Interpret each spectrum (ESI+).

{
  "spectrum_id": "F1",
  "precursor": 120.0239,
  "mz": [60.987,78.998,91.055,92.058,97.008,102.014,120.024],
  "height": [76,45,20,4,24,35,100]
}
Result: Precursor loses H2O to 102.014. tR 94 s. Collision energy 30.

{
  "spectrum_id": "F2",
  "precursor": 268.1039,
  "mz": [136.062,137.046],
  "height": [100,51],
  "ann": ["C5H6N5+ protonated adenine","C5H5N4O+ loss of C5H9NO3"]
}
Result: [M+H]+ of C10H13N5O4, probably Adenosine, Nc1ncnc2c1ncn2C1OC(CO)C(O)C1O. Likely class: Purine nucleosides. tR 89 s. Collision energy 30.
Possible structures for C10H13N5O4 [M+H]+ (probability): Adenosine, Nc1ncnc2c1ncn2C1OC(CO)C(O)C1O 0.78 | other 0.22

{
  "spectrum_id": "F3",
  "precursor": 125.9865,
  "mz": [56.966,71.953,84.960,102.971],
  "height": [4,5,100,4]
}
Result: Reads as inorganic or metal-containing ion. tR 98 s. Collision energy 30.

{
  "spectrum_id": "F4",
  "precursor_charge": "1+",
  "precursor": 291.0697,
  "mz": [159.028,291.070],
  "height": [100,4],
  "ann": ["C5H4N4NaO+ loss of C5H8O4","C10H12N4NaO5+ precursor"]
}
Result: [M+Na]+ of C10H12N4O5, probably Inosine, O=c1nc[nH]c2c1ncn2C1OC(CO)C(O)C1O. Likely class: Purine nucleosides. Another ion of the same compound would help confirm this. tR 87 s. Collision energy 30.

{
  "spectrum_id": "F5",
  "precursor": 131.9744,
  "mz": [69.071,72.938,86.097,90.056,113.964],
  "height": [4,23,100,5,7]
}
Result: Probably not a sample metabolite as such: iron adduct ion, FeC2H6NO2+. The spectrum may be mixed. tR 86 s. Collision energy 30.

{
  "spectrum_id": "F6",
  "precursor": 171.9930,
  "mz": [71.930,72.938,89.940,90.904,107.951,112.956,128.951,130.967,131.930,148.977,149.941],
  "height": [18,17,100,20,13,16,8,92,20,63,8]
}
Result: Reads as inorganic or metal-containing ion. tR 91 s. Collision energy 30.

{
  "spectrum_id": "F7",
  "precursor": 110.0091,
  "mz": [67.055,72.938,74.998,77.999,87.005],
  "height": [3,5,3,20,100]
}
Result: Probably not a sample metabolite as such: magnesium adduct ion, MgC3H4NO2+. The spectrum may be mixed. tR 94 s. Collision energy 30.

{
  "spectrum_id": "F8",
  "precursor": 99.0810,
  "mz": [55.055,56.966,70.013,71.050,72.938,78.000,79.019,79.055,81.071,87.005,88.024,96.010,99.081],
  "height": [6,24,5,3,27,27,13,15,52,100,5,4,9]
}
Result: Ion formula C6H11O+; adduct and structure open. Much of the strong signal is not assigned to this ion. The spectrum may be mixed. tR 93 s. Collision energy 30.

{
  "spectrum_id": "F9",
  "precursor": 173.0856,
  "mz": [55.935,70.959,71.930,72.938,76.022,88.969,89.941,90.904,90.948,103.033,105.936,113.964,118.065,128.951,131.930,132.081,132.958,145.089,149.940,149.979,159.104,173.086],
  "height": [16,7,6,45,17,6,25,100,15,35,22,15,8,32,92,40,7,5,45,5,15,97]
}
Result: Ion formula probably C6H13N4S+. Much of the strong signal is not assigned to this ion. The spectrum may be mixed. tR 96 s. Collision energy 30.

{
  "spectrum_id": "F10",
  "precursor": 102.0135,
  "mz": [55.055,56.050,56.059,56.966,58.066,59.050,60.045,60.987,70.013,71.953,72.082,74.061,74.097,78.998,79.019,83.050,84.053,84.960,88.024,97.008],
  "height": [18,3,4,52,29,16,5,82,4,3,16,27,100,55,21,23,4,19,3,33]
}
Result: Unassigned. The spectrum may be mixed. tR 83 s. Collision energy 30.

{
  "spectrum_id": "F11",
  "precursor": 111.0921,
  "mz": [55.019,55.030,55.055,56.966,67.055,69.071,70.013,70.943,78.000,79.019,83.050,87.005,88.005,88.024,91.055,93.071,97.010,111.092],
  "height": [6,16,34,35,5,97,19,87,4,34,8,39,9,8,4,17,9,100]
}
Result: Ion formula probably C6H11N2+. The call may need more than this one scan. The spectrum may be mixed. tR 95 s. Collision energy 30.

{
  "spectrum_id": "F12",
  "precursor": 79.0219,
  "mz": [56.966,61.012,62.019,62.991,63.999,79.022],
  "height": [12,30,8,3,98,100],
  "ann": ["","C2H5S+ loss of H2O","","","","C2H7OS+ precursor"]
}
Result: Ion formula probably C2H7OS+. tR 96 s. Collision energy 30.
Possible structures for C2H6OS [M+H]+ (probability): Dimethyl sulfoxide, C[S+](C)[O-] 0.41 | 2-Mercaptoethanol, OCCS 0.04 | other 0.55

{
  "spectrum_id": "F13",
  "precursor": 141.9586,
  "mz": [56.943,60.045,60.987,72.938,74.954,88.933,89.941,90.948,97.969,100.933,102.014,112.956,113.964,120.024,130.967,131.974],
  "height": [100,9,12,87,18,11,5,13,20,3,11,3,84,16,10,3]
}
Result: Reads as inorganic or metal-containing ion. tR 84 s. Collision energy 30.

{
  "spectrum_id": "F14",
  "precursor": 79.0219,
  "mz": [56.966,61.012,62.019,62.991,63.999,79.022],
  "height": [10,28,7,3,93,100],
  "ann": ["","C2H5S+ loss of H2O","","","","C2H7OS+ precursor"]
}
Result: Ion formula probably C2H7OS+. tR 88 s. Collision energy 30.
Possible structures for C2H6OS [M+H]+ (probability): Dimethyl sulfoxide, C[S+](C)[O-] 0.41 | 2-Mercaptoethanol, OCCS 0.04 | other 0.55

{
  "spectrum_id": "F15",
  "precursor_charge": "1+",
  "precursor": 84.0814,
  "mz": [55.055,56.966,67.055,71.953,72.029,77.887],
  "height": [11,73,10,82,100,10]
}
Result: Precursor loses NH3 to 67.055. By mass alone: 55.055 C4H7+. tR 96 s. Collision energy 30.

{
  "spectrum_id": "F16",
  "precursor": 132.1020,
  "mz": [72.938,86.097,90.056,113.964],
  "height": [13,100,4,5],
  "ann": ["","C5H12N+ loss of CH2O2","C3H8NO2+ loss of C3H6",""]
}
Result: [M+H]+ of C6H13NO2; a weak lead is Isoleucine, CCC(C)C(N)C(=O)O or something close to it. Likely class: Carboxylic acids and derivatives. tR 88 s. Collision energy 30.
Possible structures for C6H13NO2 [M+H]+ (probability): Isoleucine, CCC(C)C(N)C(=O)O 0.60 | Leucine, CC(C)CC(N)C(=O)O 0.06 | other 0.34

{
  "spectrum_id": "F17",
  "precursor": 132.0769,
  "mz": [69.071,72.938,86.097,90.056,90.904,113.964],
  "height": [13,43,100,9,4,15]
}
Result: Ion formula C4H10N3O2+; adduct and structure open. Much of the strong signal is not assigned to this ion. The spectrum may be mixed. tR 84 s. Collision energy 30.

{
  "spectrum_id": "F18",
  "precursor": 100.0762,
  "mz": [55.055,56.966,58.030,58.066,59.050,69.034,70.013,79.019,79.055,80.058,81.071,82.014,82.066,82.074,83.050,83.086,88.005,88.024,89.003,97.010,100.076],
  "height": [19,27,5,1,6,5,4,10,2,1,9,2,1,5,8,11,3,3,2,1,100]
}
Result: Ion formula probably C5H10NO+. The spectrum may be mixed. tR 98 s. Collision energy 30.

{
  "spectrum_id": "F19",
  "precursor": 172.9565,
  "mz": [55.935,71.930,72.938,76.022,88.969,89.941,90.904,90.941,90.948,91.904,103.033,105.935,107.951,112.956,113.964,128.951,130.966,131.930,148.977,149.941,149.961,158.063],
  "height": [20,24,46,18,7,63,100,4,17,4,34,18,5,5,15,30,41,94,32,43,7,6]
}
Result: Reads as inorganic or metal-containing ion. The spectrum may be mixed. tR 95 s. Collision energy 30.

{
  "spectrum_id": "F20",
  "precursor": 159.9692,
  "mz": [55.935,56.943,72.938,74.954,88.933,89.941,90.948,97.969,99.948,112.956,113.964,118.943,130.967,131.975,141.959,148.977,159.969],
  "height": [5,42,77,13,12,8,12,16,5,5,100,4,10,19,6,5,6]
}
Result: Reads as inorganic or metal-containing ion. tR 85 s. Collision energy 30.

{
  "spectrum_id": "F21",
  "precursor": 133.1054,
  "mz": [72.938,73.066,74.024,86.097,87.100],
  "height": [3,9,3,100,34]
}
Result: Likely formula C6H13NO2 ([M+H]+, ion C6H14NO2+). Likely class: Carboxylic acids and derivatives. The selected precursor is its M+1 isotope peak. The spectrum may be mixed. tR 87 s. Collision energy 30.

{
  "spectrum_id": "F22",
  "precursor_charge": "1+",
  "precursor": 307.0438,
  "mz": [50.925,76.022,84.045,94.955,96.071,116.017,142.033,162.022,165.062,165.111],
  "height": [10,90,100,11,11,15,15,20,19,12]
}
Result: Ion formula C10H12KN4O5+; adduct and structure open. Another ion of the same compound would help confirm this. Much of the strong signal is not assigned to this ion. tR 89 s. Collision energy 30.

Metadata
Sample origin: Homo sapiens
Mass spectrometer: Thermo Q Exactive Orbitrap
Method: positive mode, reversed phase
Strain: 5637 bladder cancer cell line
Material: cultured cells
Time: 24 h
Treatment: normoxia (control)
This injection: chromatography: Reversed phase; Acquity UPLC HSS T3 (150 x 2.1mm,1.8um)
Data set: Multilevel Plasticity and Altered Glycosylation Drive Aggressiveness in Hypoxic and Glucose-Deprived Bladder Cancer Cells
